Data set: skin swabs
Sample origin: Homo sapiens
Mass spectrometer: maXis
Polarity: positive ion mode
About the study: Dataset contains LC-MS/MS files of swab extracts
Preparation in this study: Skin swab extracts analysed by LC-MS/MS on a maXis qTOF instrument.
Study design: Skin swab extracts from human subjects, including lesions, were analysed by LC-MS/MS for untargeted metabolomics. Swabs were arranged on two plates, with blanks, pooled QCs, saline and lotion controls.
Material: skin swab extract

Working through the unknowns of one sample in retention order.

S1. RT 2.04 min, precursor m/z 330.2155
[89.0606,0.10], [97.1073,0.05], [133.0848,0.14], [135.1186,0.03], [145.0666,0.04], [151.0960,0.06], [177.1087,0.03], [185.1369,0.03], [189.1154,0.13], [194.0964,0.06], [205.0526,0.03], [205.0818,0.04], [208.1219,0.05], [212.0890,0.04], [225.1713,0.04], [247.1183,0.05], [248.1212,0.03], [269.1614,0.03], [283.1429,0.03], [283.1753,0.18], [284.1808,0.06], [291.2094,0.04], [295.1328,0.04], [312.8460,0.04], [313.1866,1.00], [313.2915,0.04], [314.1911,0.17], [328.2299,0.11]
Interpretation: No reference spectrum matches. No confident formula. Neutral losses: NH3 to 313.1866. By mass alone: 89.0606 C4H9O2+.

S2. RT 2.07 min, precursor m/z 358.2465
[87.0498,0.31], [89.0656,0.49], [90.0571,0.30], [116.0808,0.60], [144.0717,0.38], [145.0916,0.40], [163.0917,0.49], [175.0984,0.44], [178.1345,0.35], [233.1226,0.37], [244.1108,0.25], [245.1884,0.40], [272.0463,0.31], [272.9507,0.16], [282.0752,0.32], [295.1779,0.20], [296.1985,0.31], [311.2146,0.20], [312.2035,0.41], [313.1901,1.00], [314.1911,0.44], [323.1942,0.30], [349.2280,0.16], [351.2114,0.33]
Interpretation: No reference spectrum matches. No confident formula. Neutral losses: C2H7N to 313.1901, C2H6O to 312.2035.

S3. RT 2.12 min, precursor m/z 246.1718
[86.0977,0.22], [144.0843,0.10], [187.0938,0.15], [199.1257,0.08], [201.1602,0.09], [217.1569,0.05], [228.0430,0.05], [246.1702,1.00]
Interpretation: Ion formula probably C12H24NO4+. A better scan would help confirm this.

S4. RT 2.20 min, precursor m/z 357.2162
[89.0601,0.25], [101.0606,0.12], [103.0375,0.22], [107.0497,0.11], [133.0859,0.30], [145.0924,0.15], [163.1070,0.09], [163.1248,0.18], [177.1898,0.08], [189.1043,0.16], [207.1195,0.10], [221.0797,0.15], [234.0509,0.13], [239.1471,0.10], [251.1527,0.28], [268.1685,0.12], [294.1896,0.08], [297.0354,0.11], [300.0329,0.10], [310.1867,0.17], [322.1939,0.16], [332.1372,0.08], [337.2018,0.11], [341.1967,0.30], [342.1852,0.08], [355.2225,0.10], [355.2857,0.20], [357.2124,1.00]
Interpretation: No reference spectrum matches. No confident formula. By mass alone: 103.0375 C4H7O3+, 89.0601 C4H9O2+. Possible markers: 89.0601 (polyethylene glycol unit).

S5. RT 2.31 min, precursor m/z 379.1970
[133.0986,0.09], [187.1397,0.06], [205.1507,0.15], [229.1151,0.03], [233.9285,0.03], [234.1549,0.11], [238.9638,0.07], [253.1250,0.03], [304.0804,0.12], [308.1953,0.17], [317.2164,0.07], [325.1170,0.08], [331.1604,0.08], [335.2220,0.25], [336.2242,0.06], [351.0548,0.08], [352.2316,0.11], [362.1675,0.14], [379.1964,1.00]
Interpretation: Ion formula probably C15H32NaO9+. This ion alone may not settle the call.

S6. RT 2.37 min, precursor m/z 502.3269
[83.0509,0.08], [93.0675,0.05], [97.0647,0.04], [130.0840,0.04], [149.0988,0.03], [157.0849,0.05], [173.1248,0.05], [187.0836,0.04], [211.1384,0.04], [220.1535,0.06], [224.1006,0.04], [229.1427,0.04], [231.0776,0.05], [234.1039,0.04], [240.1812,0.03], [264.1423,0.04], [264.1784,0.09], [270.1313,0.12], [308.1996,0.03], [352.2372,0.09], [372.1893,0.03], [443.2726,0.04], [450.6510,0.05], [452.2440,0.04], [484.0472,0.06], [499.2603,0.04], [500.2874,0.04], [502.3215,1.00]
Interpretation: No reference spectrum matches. No confident formula. By mass alone: 83.0509 C5H7O+.

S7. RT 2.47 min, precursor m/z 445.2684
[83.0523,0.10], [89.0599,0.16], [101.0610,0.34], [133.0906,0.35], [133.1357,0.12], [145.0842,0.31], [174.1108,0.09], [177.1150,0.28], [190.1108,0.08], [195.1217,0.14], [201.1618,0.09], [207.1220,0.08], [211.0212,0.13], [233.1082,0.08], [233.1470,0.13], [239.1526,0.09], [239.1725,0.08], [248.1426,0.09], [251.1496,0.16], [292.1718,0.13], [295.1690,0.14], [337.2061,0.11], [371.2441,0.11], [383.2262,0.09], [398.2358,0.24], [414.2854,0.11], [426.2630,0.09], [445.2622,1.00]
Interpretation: Ion formula probably C19H41O11+. This ion alone may not settle the call.

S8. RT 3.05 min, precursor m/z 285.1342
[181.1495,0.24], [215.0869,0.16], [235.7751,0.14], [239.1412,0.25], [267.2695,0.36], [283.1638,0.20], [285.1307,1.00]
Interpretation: Ion formula probably C12H22NaO6+. This ion alone may not settle the call.

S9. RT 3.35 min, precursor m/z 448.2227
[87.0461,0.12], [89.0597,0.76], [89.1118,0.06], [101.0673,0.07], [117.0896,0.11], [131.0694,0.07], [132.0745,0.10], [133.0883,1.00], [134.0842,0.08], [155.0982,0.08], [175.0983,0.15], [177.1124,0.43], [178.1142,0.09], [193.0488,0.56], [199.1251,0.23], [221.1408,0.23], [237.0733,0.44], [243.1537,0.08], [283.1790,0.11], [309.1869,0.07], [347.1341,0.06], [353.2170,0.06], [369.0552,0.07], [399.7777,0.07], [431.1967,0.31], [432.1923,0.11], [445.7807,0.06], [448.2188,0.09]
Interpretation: Ion formula probably C20H34NO10+. A better scan would help confirm this. Estimated probability 0.81.
Peak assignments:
- 89.0597 C4H9O2+
- 117.0896 C6H13O2+
- 131.0694 C6H11O3+
- 177.1124 C8H17O4+
- 193.0488 C10H9O4+
- 237.0733 C12H13O5+
- 309.1869 C14H29O7+
- 347.1341 C15H23O9+
- 448.2188 C20H34NO10+ precursor

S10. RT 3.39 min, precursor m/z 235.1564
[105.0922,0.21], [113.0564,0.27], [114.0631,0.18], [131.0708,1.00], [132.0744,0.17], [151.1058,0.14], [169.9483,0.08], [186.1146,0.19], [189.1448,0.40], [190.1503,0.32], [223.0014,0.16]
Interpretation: Ion formula C11H23O5+; adduct and structure open. A better scan would help confirm this. Some main peaks are unassigned, so the spectrum may be mixed.

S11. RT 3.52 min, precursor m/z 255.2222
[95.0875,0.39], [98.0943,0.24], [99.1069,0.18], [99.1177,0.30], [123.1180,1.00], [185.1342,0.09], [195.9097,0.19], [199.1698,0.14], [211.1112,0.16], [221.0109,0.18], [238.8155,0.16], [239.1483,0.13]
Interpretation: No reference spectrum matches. No confident formula.

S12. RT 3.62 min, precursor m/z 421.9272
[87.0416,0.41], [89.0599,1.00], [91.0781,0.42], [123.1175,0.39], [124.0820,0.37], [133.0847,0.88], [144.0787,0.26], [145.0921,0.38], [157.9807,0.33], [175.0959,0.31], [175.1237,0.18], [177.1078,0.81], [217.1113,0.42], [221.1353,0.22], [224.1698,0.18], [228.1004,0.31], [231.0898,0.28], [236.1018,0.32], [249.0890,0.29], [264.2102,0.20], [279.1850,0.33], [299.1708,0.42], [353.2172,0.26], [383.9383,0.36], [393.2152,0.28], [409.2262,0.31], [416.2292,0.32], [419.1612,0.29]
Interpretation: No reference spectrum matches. No confident formula. By mass alone: 123.1175 C9H15+, 89.0599 C4H9O2+. Possible markers: 89.0599 (polyethylene glycol unit).

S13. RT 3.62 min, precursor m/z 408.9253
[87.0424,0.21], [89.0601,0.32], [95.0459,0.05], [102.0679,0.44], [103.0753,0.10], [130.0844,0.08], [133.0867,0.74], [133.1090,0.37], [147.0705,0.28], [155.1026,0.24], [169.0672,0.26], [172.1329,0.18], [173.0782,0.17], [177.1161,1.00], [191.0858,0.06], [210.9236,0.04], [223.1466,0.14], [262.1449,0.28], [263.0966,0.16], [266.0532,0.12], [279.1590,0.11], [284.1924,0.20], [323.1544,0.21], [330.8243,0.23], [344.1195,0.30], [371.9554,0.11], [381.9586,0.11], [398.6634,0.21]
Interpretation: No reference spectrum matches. No confident formula. By mass alone: 89.0601 C4H9O2+, 87.0424 C4H7O2+. Possible markers: 89.0601 (polyethylene glycol unit).

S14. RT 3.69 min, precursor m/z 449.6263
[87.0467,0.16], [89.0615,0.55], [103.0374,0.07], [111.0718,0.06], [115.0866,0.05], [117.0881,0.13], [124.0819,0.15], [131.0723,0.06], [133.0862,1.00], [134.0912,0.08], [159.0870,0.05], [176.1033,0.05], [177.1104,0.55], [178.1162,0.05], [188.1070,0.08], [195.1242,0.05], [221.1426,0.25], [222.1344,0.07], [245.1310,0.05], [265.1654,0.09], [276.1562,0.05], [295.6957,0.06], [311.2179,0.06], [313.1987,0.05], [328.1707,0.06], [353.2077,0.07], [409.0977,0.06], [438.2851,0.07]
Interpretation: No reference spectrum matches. No confident formula. By mass alone: 115.0866 C5H11N2O+, 103.0374 C4H7O3+, 89.0615 C4H9O2+. Possible markers: 89.0615 (polyethylene glycol unit).

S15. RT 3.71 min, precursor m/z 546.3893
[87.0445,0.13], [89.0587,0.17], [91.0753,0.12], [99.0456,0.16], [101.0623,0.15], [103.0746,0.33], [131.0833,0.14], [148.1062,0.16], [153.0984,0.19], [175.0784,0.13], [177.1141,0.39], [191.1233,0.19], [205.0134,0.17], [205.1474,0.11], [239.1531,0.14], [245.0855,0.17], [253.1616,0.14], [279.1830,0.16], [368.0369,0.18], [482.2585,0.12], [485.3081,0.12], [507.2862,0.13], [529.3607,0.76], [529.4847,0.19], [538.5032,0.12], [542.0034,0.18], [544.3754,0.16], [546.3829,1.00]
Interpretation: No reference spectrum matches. No confident formula. Neutral losses: NH3 to 529.3607. By mass alone: 148.1062 C5H14N3O2+, 99.0456 C5H7O2+, 91.0753 C4H11O2+, 89.0587 C4H9O2+, 87.0445 C4H7O2+. Possible markers: 89.0587 (polyethylene glycol unit).

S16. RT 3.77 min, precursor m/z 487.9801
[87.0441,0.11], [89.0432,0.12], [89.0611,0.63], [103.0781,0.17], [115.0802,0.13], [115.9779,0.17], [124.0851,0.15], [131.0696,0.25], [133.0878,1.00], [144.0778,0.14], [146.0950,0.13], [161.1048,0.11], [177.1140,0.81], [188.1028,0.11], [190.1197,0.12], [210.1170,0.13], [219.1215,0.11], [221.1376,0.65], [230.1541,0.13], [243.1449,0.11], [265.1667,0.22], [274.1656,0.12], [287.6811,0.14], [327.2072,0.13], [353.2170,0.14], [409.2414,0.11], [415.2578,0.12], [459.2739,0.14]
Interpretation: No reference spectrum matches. No confident formula. By mass alone: 89.0611 C4H9O2+, 87.0441 C4H7O2+. Possible markers: 89.0611 (polyethylene glycol unit).

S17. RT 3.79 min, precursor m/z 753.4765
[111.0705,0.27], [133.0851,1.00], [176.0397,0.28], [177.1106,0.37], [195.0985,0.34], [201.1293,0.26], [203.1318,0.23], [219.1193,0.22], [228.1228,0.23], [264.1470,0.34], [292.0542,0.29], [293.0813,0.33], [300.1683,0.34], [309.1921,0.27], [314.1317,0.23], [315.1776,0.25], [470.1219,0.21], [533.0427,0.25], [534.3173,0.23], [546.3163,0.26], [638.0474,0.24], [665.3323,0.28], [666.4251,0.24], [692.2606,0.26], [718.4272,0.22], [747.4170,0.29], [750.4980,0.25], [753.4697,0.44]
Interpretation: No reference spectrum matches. No confident formula.

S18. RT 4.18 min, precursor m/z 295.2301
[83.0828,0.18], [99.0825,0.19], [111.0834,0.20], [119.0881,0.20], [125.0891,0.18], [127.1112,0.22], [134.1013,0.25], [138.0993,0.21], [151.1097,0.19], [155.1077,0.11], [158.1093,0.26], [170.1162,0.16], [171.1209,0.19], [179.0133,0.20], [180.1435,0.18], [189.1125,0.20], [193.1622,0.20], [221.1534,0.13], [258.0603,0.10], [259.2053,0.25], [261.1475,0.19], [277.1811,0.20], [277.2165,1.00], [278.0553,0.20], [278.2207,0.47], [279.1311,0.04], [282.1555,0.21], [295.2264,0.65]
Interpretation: Ion formula C18H31O3+; adduct and structure open. A better scan would help confirm this.

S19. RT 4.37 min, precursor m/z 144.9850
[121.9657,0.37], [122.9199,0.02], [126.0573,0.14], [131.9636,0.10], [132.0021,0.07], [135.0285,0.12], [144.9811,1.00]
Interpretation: Reads as inorganic or metal-containing ion. A better scan would help confirm this. Estimated probability 0.76.
